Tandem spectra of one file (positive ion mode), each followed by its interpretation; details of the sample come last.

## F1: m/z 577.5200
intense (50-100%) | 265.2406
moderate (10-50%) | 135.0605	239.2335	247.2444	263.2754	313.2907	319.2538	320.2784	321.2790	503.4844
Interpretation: Composition C37H69O4+; not identified further. This scan alone may not settle the call. Some main peaks are unassigned, so the spectrum may be mixed. Observed at 27.6 min.

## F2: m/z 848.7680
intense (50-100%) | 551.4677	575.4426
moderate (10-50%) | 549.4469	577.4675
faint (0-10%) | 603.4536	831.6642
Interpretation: Composition C53H102NO6+; not identified further. This scan alone may not settle the call. Observed at 27.7 min.

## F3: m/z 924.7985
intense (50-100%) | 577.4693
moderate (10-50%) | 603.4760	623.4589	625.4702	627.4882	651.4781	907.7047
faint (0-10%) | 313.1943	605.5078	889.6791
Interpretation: Composition C59H106NO6+; not identified further. Class: Glycerolipids. This scan alone may not settle the call. Confidence 0.97. Observed at 27.7 min.
Fragment ions: m/z 313.1943 C24H25+ | m/z 577.4693 C35H63NO5+• | m/z 625.4702 C39H63NO5+• | m/z 627.4882 C39H65NO5+•

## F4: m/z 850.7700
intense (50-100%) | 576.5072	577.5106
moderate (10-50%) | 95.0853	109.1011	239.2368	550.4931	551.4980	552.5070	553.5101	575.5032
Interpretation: Fragments with one fitting formula: 109.1011 C8H13+, 95.0853 C7H11+. Observed at 27.7 min.

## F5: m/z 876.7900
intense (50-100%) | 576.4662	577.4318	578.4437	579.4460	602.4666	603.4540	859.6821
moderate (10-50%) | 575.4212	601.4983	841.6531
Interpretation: Best ion formula, uncertain: C55H104NO6+. The selected precursor is its M+2 isotope peak. Observed at 27.7 min.

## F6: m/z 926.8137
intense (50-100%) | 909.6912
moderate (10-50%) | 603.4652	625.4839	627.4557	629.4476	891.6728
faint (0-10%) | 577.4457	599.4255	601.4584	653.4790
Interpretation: Best ion formula, uncertain: C59H108NO6+. This scan alone may not settle the call. Some main peaks are unassigned, so the spectrum may be mixed. Observed at 27.7 min.

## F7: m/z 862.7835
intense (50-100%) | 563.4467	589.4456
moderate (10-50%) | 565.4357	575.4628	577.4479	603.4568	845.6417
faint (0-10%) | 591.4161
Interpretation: Composition C54H104NO6+; not identified further. This scan alone may not settle the call. Some main peaks are unassigned, so the spectrum may be mixed. Observed at 27.8 min.

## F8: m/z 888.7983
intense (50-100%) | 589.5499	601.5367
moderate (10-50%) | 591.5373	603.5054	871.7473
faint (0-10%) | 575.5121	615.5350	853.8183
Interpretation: Best ion formula, uncertain: C56H106NO6+. Observed at 27.8 min.

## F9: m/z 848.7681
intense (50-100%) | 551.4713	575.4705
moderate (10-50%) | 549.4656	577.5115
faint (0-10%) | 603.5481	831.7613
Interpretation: Composition C53H102NO6+; not identified further. This scan alone may not settle the call. Some main peaks are unassigned, so the spectrum may be mixed. Observed at 27.8 min.

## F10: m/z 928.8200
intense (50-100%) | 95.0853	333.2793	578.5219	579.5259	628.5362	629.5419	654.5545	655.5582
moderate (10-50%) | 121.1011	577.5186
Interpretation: Composition C59H108NO6+; not identified further. The selected precursor is its M+2 isotope peak. Observed at 27.9 min.

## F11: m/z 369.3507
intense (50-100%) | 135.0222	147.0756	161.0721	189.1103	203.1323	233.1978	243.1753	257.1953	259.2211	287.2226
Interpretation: Composition C27H45+; not identified further. This scan alone may not settle the call. Some main peaks are unassigned, so the spectrum may be mixed. Observed at 27.9 min.

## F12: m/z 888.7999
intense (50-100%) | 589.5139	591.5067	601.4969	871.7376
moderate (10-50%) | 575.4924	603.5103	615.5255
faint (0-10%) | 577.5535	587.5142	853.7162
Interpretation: Composition C56H106NO6+; not identified further. This scan alone may not settle the call. Some main peaks are unassigned, so the spectrum may be mixed. Observed at 27.9 min.

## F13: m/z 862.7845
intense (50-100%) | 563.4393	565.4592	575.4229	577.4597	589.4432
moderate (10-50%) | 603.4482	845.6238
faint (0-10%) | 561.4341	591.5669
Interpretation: Best ion formula, uncertain: C54H104NO6+. This scan alone may not settle the call. Some main peaks are unassigned, so the spectrum may be mixed. Observed at 27.9 min.

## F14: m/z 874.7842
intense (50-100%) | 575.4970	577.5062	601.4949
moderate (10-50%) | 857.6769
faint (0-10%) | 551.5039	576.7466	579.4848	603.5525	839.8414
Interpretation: Best ion formula, uncertain: C55H104NO6+. Some main peaks are unassigned, so the spectrum may be mixed. Observed at 27.9 min.

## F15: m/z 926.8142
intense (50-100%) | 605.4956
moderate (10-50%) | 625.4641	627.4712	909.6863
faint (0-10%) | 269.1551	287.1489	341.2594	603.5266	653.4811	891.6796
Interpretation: Composition C59H108NO6+; not identified further. This scan alone may not settle the call. Observed at 28.0 min.

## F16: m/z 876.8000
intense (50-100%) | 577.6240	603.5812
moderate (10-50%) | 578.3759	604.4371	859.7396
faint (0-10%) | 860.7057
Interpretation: Best ion formula, uncertain: C55H106NO6+. This scan alone may not settle the call. Observed at 28.0 min.

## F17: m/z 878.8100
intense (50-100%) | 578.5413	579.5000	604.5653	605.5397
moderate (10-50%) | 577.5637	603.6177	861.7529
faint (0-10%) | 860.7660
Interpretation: Best ion formula, uncertain: C55H106NO6+. The selected precursor is its M+2 isotope peak. Confidence 0.50. Observed at 28.0 min.

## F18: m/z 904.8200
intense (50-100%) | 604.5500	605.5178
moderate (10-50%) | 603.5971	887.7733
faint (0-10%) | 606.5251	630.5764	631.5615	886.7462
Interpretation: Best ion formula, uncertain: C57H108NO6+. The selected precursor is its M+2 isotope peak. Confidence 0.65. Observed at 28.0 min.

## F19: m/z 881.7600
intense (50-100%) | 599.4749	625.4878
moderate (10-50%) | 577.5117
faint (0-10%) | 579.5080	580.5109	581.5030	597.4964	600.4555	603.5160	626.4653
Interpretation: Best ion formula, uncertain: C57H101O6+. This scan alone may not settle the call. Observed at 28.1 min.

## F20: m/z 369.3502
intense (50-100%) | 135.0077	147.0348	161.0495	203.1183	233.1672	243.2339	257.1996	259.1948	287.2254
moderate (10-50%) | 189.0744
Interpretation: Composition C27H45+; not identified further. This scan alone may not settle the call. Some main peaks are unassigned, so the spectrum may be mixed. Observed at 28.1 min.

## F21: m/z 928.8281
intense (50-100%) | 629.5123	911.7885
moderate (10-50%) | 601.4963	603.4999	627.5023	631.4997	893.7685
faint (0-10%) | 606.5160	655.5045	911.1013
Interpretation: C59H110NO6+; most likely C59H106O6 as [M+NH4]+. No structure assigned. Observed at 28.1 min.

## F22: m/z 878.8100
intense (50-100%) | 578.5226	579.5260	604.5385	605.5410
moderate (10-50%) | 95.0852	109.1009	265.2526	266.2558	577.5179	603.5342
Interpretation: Best ion formula, uncertain: C55H106NO6+. The selected precursor is its M+2 isotope peak. Observed at 28.1 min.

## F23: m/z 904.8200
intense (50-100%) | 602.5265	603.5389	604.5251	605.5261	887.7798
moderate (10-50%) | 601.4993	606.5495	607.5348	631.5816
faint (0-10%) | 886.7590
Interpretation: Best ion formula, uncertain: C57H108NO6+. The selected precursor is its M+2 isotope peak. Observed at 28.2 min.

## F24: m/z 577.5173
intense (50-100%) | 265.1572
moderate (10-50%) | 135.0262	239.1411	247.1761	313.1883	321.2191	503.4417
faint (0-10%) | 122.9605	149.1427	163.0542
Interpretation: Composition C37H69O4+; not identified further. This scan alone may not settle the call. Observed at 28.2 min.

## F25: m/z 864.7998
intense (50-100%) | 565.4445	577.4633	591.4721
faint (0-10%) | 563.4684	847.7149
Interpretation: Best ion formula, uncertain: C54H106NO6+. This scan alone may not settle the call. Some main peaks are unassigned, so the spectrum may be mixed. Observed at 28.2 min.

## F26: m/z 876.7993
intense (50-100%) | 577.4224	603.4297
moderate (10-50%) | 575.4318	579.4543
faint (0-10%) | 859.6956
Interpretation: Best ion formula, uncertain: C55H106NO6+. Some main peaks are unassigned, so the spectrum may be mixed. Observed at 28.2 min.

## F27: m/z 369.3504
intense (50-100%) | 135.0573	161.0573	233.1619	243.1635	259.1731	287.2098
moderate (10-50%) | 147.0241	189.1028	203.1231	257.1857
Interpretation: Composition C27H45+; not identified further. This scan alone may not settle the call. Some main peaks are unassigned, so the spectrum may be mixed. Observed at 28.2 min.

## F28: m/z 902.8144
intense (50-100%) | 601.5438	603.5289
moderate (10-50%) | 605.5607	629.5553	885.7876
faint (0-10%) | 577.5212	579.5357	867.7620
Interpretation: Best ion formula, uncertain: C57H108NO6+. This scan alone may not settle the call. Observed at 28.3 min.

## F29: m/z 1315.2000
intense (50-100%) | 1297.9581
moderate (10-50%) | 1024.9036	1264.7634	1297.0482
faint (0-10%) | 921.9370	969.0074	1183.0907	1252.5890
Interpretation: Best ion formula, uncertain: C90H156NO4+. This ion alone may not settle the call. Some main peaks are unassigned, so the spectrum may be mixed. Observed at 28.3 min.

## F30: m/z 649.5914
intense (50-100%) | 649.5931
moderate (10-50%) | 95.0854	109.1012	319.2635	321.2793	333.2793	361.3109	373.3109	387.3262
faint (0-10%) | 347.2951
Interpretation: Best ion formula, uncertain: C45H77O2+. Confidence 0.77. Observed at 28.3 min.
Fragment ions: m/z 95.0854 C7H11+ | m/z 109.1012 C8H13+ | m/z 319.2635 C21H35O2+ | m/z 321.2793 C21H37O2+ | m/z 333.2793 C22H37O2+ | m/z 347.2951 C23H39O2+ | m/z 361.3109 C24H41O2+ | m/z 373.3109 C25H41O2+ | m/z 387.3262 C26H43O2+ | m/z 649.5931 precursor

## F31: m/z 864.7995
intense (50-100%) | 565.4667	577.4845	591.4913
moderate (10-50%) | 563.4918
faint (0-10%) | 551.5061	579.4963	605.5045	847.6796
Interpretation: Composition C54H106NO6+; not identified further. This scan alone may not settle the call. Some main peaks are unassigned, so the spectrum may be mixed. Observed at 28.3 min.

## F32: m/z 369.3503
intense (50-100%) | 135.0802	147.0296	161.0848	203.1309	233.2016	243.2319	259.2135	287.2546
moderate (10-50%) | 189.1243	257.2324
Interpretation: Composition C27H45+; not identified further. This scan alone may not settle the call. Some main peaks are unassigned, so the spectrum may be mixed. Observed at 28.4 min.

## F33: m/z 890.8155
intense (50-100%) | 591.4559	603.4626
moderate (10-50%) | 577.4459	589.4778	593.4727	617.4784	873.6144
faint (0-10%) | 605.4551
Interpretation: Best ion formula, uncertain: C56H108NO6+. This scan alone may not settle the call. Some main peaks are unassigned, so the spectrum may be mixed. Observed at 28.4 min.

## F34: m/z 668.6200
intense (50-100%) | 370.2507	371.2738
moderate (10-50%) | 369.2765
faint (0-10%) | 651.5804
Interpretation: Best ion formula, uncertain: C41H82NO5+. This scan alone may not settle the call. Some main peaks are unassigned, so the spectrum may be mixed. Observed at 28.4 min.

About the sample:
Sample origin: Homo sapiens
Acquired on: LTQ Velos ETD
Method: LC-MS/MS lipidomics, positive mode
Clinical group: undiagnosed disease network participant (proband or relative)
Material: blood plasma
Title: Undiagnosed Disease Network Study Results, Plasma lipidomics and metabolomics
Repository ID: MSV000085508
